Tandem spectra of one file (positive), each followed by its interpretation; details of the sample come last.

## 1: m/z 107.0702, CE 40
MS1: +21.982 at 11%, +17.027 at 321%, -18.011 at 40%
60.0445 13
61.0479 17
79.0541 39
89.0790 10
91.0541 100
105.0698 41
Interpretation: Ion formula probably C4H11O3+. This scan alone may not settle the call. Much of the strong signal is not assigned to this ion. Retention time: 577 s.

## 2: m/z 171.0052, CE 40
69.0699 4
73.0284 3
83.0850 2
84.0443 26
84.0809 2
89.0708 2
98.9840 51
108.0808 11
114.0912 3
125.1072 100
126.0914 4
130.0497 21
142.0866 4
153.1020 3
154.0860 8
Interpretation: Ion formula probably C3H8O6P+. The spectrum may be mixed. Retention time: 577 s.

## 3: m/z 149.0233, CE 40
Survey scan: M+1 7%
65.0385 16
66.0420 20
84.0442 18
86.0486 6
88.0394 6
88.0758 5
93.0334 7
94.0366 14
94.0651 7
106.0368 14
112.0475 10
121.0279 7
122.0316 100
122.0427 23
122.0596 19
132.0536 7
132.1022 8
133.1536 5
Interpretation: Ion formula probably C8H5O3+. Much of the strong signal is not assigned to this ion. Retention time: 577 s.

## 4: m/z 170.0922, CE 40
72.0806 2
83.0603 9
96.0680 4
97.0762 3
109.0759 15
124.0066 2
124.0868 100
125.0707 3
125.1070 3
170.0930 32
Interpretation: [M+H]+ of C7H11N3O2; probably 1-Methyl-L-histidine, Cn1cnc(CC(N)C(=O)O)c1 or a near isomer. Class: Carboxylic acids and derivatives. (p = 0.75). Retention time: 578 s.
Structure candidates for C7H11N3O2 [M+H]+, most likely first: 1-Methyl-L-histidine, Cn1cnc(CC(N)C(=O)O)c1 (0.39) | 3-methylhistidine, Cn1cncc1CC(N)C(=O)O (0.04) | not listed (0.57)
Annotated peaks: 170.0930 = C7H12N3O2+ (precursor) | 124.0868 = C6H10N3+ | 109.0759 = C6H9N2+ | 83.0603 = C4H7N2+

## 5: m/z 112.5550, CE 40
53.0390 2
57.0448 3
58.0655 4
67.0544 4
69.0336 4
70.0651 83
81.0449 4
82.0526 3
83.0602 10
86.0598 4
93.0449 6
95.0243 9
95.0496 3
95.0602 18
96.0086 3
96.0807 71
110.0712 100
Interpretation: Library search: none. No formula scored well. Retention time: 578 s.

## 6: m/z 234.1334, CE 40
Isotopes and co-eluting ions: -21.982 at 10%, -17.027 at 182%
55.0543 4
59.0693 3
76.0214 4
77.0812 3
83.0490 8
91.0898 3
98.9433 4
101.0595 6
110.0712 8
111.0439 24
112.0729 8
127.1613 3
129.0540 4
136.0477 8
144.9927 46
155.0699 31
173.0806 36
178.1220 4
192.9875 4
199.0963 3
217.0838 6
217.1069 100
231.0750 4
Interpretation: [M+NH4]+ of C10H16O5; probably Lactone G (AA-DEG), O=C1CCCCC(=O)OCCOCCO1 or a near isomer. (p = 0.79). Retention time: 579 s.
Structure candidates for C10H16O5 [M+NH4]+, most likely first: Lactone G (AA-DEG), O=C1CCCCC(=O)OCCOCCO1 (0.41) | not listed (0.59)
Annotated peaks: 217.1069 = C10H17O5+ | 173.0806 = C8H13O4+ | 155.0699 = C8H11O3+ | 111.0439 = C6H7O2+ | 101.0595 = C5H9O2+ | 83.0490 = C5H7O+ | 55.0543 = C4H7+

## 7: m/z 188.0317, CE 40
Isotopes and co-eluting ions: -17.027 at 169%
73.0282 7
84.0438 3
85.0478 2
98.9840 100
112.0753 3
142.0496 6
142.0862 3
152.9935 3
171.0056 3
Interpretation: Likely Dihydroxyacetone phosphate, O=C(CO)COP(=O)(O)O (C3H7O6P, [M+NH4]+). (p = 0.74). Retention time: 579 s.
Structure candidates for C3H7O6P [M+NH4]+, most likely first: Dihydroxyacetone phosphate, O=C(CO)COP(=O)(O)O (0.74) | Glyceraldehyde 2-Phosphate, O=CC(CO)OP(=O)(O)O (0.03) | not listed (0.23)
Annotated peaks: 98.9840 = H4O4P+ | 73.0282 = C3H5O2+

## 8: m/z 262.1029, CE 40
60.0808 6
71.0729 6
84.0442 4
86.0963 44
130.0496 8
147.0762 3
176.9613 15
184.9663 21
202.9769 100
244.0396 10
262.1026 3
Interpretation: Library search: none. No formula scored well. By mass alone: 130.0496 C5H8NO3+, 86.0963 C5H12N+, 60.0808 C3H10N+. The spectrum may be mixed. Retention time: 579 s.

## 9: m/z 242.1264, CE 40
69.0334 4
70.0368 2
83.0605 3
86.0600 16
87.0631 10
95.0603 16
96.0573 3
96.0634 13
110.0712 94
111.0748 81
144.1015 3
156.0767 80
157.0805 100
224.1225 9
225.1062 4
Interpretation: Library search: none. No formula scored well. By mass alone: 156.0767 C6H10N3O2+, 110.0712 C5H8N3+, 95.0603 C5H7N2+, 86.0600 C4H8NO+. The spectrum may be mixed. Retention time: 579 s.

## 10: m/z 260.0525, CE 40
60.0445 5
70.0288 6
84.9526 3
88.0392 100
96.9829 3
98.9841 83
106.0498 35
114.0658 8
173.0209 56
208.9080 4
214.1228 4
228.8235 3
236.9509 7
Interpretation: Likely glycero-3-phosphoserine, NC(COP(=O)(O)OCC(O)CO)C(=O)O (C6H14NO8P, [M+H]+). Class: Glycerophospholipids. (p = 0.74). Retention time: 580 s.
Structure candidates for C6H14NO8P [M+H]+, most likely first: glycero-3-phosphoserine, NC(COP(=O)(O)OCC(O)CO)C(=O)O (0.74) | NC(COP(=O)(O)OC(CO)CO)C(=O)O (0.05) | not listed (0.21)
Annotated peaks: 173.0209 = C3H10O6P+ | 106.0498 = C3H8NO3+ | 98.9841 = H4O4P+ | 88.0392 = C3H6NO2+ | 70.0288 = C3H4NO+ | 60.0445 = C2H6NO+

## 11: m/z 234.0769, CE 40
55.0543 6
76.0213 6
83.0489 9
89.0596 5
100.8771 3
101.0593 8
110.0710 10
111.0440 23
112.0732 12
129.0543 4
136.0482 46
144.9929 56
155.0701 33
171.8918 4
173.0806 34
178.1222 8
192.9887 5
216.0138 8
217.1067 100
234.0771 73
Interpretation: Ion formula probably C7H17NNaO4S+. The spectrum may be mixed. Retention time: 581 s.

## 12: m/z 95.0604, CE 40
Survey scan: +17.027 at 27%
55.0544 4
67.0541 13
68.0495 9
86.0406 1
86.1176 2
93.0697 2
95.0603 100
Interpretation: Ion C5H7N2+, likely [M+H]+ of C5H6N2; structure open. Retention time: 582 s.

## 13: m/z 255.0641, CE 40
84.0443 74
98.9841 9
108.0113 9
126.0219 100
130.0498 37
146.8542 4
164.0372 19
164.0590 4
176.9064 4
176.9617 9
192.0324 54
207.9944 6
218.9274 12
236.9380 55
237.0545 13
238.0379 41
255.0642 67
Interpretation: Likely Glutaurine, NC(CCC(=O)NCCS(=O)(=O)O)C(=O)O (C7H14N2O6S, [M+H]+). Class: Carboxylic acids and derivatives. (p = 0.80). Retention time: 582 s.
Structure candidates for C7H14N2O6S [M+H]+, most likely first: Glutaurine, NC(CCC(=O)NCCS(=O)(=O)O)C(=O)O (0.80) | not listed (0.20)
Annotated peaks: 255.0642 = C7H15N2O6S+ (precursor) | 238.0379 = C7H12NO6S+ | 237.0545 = C7H13N2O5S+ | 192.0324 = C6H10NO4S+ | 164.0372 = C5H10NO3S+ | 130.0498 = C5H8NO3+ from *C(=O)CCC(N)C(=O)O | 126.0219 = C2H8NO3S+ | 108.0113 = C2H6NO2S+ | 84.0443 = C4H6NO+

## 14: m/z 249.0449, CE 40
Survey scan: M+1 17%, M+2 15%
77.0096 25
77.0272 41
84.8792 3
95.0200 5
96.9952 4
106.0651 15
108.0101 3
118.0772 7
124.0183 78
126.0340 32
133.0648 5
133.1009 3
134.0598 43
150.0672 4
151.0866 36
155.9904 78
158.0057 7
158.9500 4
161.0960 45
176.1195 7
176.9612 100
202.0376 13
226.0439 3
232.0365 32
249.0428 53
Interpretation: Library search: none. No formula scored well. By mass alone: 106.0651 C7H8N+. Retention time: 582 s.

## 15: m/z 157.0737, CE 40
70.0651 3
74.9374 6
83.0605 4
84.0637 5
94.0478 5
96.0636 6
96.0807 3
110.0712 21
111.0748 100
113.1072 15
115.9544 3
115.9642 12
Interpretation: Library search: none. No formula scored well. By mass alone: 110.0712 C5H8N3+. The spectrum may be mixed. Retention time: 582 s.

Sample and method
Instrument: Thermo Q Exactive HF-X Orbitrap
Run type: pooled QC
Method: data-dependent MS/MS, positive mode
Sample: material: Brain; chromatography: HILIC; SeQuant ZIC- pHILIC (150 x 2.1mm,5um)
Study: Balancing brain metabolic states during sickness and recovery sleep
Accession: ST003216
